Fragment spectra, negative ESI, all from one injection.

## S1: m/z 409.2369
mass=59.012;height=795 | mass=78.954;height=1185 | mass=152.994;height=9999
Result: Tentatively the lipid LPA 16:0 (C19H39O7P, [M-H]-). Much of the strong signal is not assigned to this ion.

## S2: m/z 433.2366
mass=59.010;height=510 | mass=59.012;height=1040 | mass=61.989;height=2080 | mass=78.957;height=1550 | mass=98.002;height=446 | mass=149.018;height=510 | mass=152.996;height=9999 (C3H6O5P-) | mass=171.084;height=446 (C12H11O-) | mass=253.206;height=510 | mass=433.239;height=1040 (C21H38O7P- precursor)
Result: Best ion formula, uncertain: C21H38O7P-. Likely class: Glycerophospholipids. Estimated probability 0.77.

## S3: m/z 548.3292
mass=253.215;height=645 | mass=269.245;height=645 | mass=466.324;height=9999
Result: Best ion formula, uncertain: C27H51NO8P-. This ion alone may not settle the call.

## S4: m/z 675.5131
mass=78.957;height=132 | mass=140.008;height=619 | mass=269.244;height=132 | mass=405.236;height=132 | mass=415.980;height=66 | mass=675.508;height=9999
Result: Best ion formula, uncertain: C36H72N2O7P-.

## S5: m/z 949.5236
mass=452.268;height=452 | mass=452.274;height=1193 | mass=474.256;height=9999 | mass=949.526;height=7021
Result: Tentatively the lipid LPE 18:3 (C23H42NO7P, [2M-H]-). This ion alone may not settle the call. Estimated probability 0.58.

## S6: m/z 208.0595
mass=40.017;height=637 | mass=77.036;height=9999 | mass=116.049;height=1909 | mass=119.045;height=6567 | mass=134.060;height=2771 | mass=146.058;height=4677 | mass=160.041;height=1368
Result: Ion C10H10NO4-, likely [M-H]- of C10H11NO4; structure open. Much of the strong signal is not assigned to this ion.

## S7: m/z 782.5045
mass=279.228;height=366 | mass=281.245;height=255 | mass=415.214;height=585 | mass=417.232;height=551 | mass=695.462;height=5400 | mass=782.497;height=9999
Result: Best ion formula, uncertain: C42H73NO10P-.

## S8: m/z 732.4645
mass=255.239;height=179 | mass=277.201;height=365 (C14H29O5-) | mass=277.218;height=1443 (C18H29O2-) | mass=279.228;height=729 | mass=631.490;height=365 | mass=645.451;height=365 | mass=732.464;height=9999 (C41H67NO8P- precursor)
Result: Tentatively the lipid PE 36:7 (C41H68NO8P, [M-H]-). Estimated probability 0.59.

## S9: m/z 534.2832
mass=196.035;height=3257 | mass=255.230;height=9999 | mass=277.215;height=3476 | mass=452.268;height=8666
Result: Best ion formula, uncertain: C25H45NO9P-. This ion alone may not settle the call.

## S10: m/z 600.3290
mass=257.224;height=848 | mass=301.213;height=7904 | mass=526.289;height=9999 (C25H46NNaO7P-)
Result: Best ion formula, uncertain: C28H52NNaO9P-. This ion alone may not settle the call. Estimated probability 0.83.

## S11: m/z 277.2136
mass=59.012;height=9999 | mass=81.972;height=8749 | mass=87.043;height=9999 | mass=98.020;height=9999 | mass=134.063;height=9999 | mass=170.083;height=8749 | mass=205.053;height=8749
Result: Ion formula C18H29O2-; adduct and structure open. Possibly formed in the source. Much of the strong signal is not assigned to this ion.

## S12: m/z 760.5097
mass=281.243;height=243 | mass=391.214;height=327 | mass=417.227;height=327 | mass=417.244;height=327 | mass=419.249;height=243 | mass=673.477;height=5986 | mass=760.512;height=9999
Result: Ion formula C40H75NO10P-; adduct and structure open.

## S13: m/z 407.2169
mass=59.013;height=2693 (C2H3O2-) | mass=78.962;height=2005 | mass=150.981;height=577 (C3H4O5P-) | mass=152.998;height=9999 (C3H6O5P-) | mass=171.020;height=1346 | mass=220.094;height=1346 | mass=223.953;height=659 | mass=304.211;height=577
Result: Tentatively the lipid LPA 16:1 (C19H37O7P, [M-H]-). Estimated probability 0.61.

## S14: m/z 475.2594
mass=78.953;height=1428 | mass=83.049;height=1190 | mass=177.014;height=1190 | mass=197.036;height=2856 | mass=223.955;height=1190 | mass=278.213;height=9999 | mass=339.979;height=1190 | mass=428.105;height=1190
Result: Likely the lipid LPE 18:3 (C23H42NO7P, [M-H]-). What was isolated is the M+1 isotope of that ion. Estimated probability 0.75.

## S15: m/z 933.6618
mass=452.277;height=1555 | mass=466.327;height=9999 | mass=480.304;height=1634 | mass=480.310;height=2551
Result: Best ion formula, uncertain: C46H99N2O12P2-. This ion alone may not settle the call. Estimated probability 0.87.

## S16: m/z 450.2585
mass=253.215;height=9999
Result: Best ion formula, uncertain: C21H41NO7P-.

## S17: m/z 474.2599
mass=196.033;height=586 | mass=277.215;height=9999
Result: Tentatively the lipid LPE 16:0 (C21H44NO7P, [M+Na-2H]-). This ion alone may not settle the call. Estimated probability 0.62.

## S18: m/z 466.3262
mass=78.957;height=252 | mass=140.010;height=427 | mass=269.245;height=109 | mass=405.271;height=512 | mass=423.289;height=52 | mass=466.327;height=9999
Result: Tentatively the lipid LPE O-18:0 (C23H50NO6P, [M-H]-).

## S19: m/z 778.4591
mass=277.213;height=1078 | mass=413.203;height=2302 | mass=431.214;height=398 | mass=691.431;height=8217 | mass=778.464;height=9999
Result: Best ion formula, uncertain: C42H69NO10P-.

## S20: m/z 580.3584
mass=59.011;height=477 | mass=281.246;height=5585 | mass=506.322;height=9999 (C25H49NO7P-)
Result: Tentatively the lipid LPC 18:1 (C26H52NO7P, [M+CH3COO]-). Estimated probability 0.56.

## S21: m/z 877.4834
mass=277.213;height=78 | mass=301.213;height=54 | mass=575.245;height=78 (C30H40O9P-) | mass=874.707;height=57 | mass=877.481;height=9999 (C47H74O13P- precursor)
Result: Likely the lipid PI 38:8 (C47H75O13P, [M-H]-). Estimated probability 0.74.

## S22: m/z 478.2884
mass=196.035;height=650 | mass=281.248;height=9999 (C18H33O2-) | mass=478.291;height=725 (C23H45NO7P- precursor)
Result: Tentatively the lipid LPE 18:1 (C23H46NO7P, [M-H]-). Estimated probability 0.56.

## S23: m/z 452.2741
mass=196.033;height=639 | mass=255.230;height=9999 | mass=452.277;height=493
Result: Likely the lipid LPE 16:0 (C21H44NO7P, [M-H]-).

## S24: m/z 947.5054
mass=277.216;height=213 (C18H29O2-) | mass=450.256;height=2334 | mass=452.268;height=435 | mass=458.883;height=186 | mass=472.275;height=213 | mass=474.256;height=648 | mass=664.958;height=186 | mass=862.452;height=186 | mass=947.517;height=9999 (C47H81O15P2- precursor)
Result: Best ion formula, uncertain: C47H81O15P2-. Estimated probability 0.55.
Ranked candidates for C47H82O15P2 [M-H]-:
  CCC=CC=CC=CCCCCCCCCCC(=O)OCC(O)COP(=O)(O)OCC(O)COP(=O)(O)OCC(O)COC(=O)CCCCCCC=CCC=CCC=CCCCCC, p=11%
  CCC=CCC=CCC=CCCCCCCCCCC(=O)OCC(O)COP(=O)(O)OCC(O)COP(=O)(O)OCC(O)COC(=O)CCCCCCCC=CCC=CCC=CCC, p=4%
  CCC=CC=CC=CC=CCCCCCC(=O)OCC(O)COP(=O)(O)OCC(O)COP(=O)(O)OCC(O)COC(=O)CCCCCCCCCCCC=CCC=CCCCCC, p=4%
  CCC=CCC=CCC=CCCCCCCCCCC(=O)OCC(O)COP(=O)(O)OCC(O)COP(=O)(O)OCC(O)COC(=O)CCCCC=CCC=CCC=CCCCCC, p=3%
  something else, p=78%

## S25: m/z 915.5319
mass=279.228;height=789 | mass=577.257;height=789 (C30H42O9P-) | mass=817.457;height=789 (C48H66O9P-) | mass=833.508;height=9999 | mass=854.438;height=902 | mass=854.479;height=3684 | mass=857.500;height=902 (C48H74O11P-)
Result: Tentatively the lipid PI O-42:10 (C51H81O12P, [M-H]-). Estimated probability 0.58.

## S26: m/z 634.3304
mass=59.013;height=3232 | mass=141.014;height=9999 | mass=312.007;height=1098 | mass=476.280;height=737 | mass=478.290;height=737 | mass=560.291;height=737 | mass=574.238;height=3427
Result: Best ion formula, uncertain: C28H54NNaO11P-. This ion alone may not settle the call. Much of the strong signal is not assigned to this ion.

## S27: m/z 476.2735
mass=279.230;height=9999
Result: Ion formula C23H43NO7P-; adduct and structure open.

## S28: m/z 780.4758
mass=277.211;height=1484 | mass=281.243;height=1484 | mass=326.981;height=637 | mass=415.217;height=1484 | mass=621.021;height=637 | mass=661.342;height=637 | mass=683.483;height=1484 | mass=693.452;height=2968 (C39H66O8P-) | mass=780.478;height=9999 (C42H71NO10P- precursor)
Result: Ion C42H71NO10P-, likely [M-H]- of C42H72NO10P; structure open. Estimated probability 0.72.

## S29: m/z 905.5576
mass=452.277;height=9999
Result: Ion formula C42H87N2O14P2-; adduct and structure open. Likely class: Glycerophospholipids. This ion alone may not settle the call. Estimated probability 0.96.

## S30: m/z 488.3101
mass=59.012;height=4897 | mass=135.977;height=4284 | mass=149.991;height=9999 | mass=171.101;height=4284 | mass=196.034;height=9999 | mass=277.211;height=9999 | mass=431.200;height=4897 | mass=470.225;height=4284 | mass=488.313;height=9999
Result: Ion formula C23H48NNaO6P-; adduct and structure open. This ion alone may not settle the call.

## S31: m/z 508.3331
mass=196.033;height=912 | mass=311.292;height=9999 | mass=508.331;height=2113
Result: Likely the lipid LPE 20:0 (C25H52NO7P, [M-H]-). Estimated probability 0.73.

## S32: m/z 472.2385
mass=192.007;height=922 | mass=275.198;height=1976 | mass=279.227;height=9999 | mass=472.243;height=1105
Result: Tentatively the lipid LPE 16:1 (C21H42NO7P, [M+Na-2H]-). This ion alone may not settle the call. Estimated probability 0.54.

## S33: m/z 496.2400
mass=59.014;height=2448 (C2H3O2-) | mass=126.894;height=2142 | mass=180.014;height=2142 | mass=196.028;height=9999 | mass=209.119;height=2142 (C12H17O3-) | mass=277.216;height=2142 | mass=452.268;height=2142
Result: Likely the lipid LPE 18:3 (C23H42NO7P, [M+Na-2H]-). This ion alone may not settle the call. Estimated probability 0.77.

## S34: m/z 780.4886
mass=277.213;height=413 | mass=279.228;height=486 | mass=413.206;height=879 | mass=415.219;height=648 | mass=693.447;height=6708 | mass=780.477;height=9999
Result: Ion formula C42H71NO10P-; adduct and structure open.
